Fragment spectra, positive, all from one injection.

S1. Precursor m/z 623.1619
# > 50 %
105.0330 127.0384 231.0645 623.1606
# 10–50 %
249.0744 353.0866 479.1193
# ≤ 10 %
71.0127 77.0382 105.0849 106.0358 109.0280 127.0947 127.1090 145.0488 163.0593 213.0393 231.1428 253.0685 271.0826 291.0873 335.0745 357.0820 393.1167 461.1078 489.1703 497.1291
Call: Ion formula probably C28H31O16+. Elutes at 1.6 min.
Peak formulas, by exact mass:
623.1606 = C28H31O16+ (precursor)
497.1291 = C22H25O13+ (C6H6O3 lost)
479.1193 = C22H23O12+ (C6H8O4 lost)
357.0820 = C15H17O10+
353.0866 = C16H17O9+
249.0744 = C13H13O5+
231.0645 = C13H11O4+
145.0488 = C6H9O4+
127.0384 = C6H7O3+
105.0330 = C7H5O+

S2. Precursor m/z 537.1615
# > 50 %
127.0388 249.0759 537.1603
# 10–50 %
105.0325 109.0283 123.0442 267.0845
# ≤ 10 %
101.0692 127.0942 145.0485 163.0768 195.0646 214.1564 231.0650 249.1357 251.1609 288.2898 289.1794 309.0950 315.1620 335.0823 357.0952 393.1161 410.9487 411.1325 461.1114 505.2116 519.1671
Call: Ion C25H29O13+, likely [M+H]+ of C25H28O13; structure open. Class: Benzene and substituted derivatives. Elutes at 1.6 min.
Peak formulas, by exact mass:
537.1603 = C25H29O13+ (precursor)
289.1794 = C18H25O3+
267.0845 = C13H15O6+
249.0759 = C13H13O5+
231.0650 = C13H11O4+
145.0485 = C6H9O4+
127.0388 = C6H7O3+
123.0442 = C7H7O2+
109.0283 = C6H5O2+
105.0325 = C7H5O+

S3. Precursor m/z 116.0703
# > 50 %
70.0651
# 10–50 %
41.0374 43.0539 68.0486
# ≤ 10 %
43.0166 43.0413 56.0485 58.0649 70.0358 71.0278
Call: [M+H]+ of C5H9NO2; best candidate, uncertain: Proline, O=C(O)C1CCCN1. Class: Carboxylic acids and derivatives. Elutes at 1.7 min.
Structure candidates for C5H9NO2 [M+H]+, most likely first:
Proline, O=C(O)C1CCCN1 (59%)
not listed (41%)
Peak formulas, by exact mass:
70.0651 = C4H8N+ (CH2O2 lost)
68.0486 = C4H6N+ (CH4O2 lost)
58.0649 = C3H8N+ (C2H2O2 lost)
43.0539 = C3H7+ (C2H3NO2 lost)
43.0166 = C2H3O+ (C3H7NO lost)
41.0374 = C3H5+ (C2H5NO2 lost)

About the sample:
Sample origin: Thapsia garganica
Preparation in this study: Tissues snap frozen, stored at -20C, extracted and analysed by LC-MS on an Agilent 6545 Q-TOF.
Data set: Thapsia Chemical Defense
Keywords: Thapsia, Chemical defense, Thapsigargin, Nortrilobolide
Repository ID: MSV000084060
